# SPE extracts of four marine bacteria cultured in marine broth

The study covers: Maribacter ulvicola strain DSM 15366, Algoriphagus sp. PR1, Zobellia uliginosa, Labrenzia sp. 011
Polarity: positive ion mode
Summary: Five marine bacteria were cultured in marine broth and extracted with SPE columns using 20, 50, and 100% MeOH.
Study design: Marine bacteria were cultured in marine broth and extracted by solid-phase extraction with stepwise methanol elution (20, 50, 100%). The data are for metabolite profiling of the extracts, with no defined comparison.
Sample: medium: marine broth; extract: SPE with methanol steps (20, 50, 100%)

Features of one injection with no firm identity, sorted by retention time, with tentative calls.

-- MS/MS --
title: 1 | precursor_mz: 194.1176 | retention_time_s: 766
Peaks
[58.066:104] [C3H8N+]
[59.050:128] [C3H7O+]
[87.044:139] [C4H7O2+]
[89.060:698]
[94.066:86] [C6H8N+]
[107.071:33]
[130.017:33]
[130.086:124] [C6H12NO2+ (loss of C5H4)]
[133.086:267]
[135.044:219] [C8H7O2+ (loss of C3H9N)]
[135.080:251] [C9H11O+ (loss of C2H5NO)]
[135.116:26]
[144.107:22]
[147.031:31]
[148.027:25]
[148.075:145] [C9H10NO+ (loss of C2H6O)]
[151.096:34]
[152.036:35]
[153.033:109]
[153.064:23]
[194.117:1000] [C11H16NO2+ precursor]
Result: C11H16NO2+; most likely C11H15NO2 as [M+H]+. No structure assigned. (p = 0.80)

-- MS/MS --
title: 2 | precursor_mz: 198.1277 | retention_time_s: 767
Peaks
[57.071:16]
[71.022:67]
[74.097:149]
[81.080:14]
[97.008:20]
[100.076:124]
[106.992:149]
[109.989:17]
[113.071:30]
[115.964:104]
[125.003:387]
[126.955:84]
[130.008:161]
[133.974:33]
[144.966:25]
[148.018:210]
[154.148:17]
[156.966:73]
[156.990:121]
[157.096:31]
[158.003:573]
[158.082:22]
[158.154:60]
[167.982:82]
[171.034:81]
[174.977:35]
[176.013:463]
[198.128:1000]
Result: Fragments with one fitting formula: 74.097 C4H12N+. No formula scored well. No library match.

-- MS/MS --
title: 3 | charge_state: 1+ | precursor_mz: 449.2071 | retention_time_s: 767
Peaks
[188.071:1000] [C11H10NO2+]
[189.074:64]
[228.139:22]
[256.133:353] [C16H18NO2+]
[257.137:41]
[274.144:157] [C16H20NO3+]
Result: Tentative composition C26H29N2O5+. (p = 0.68)
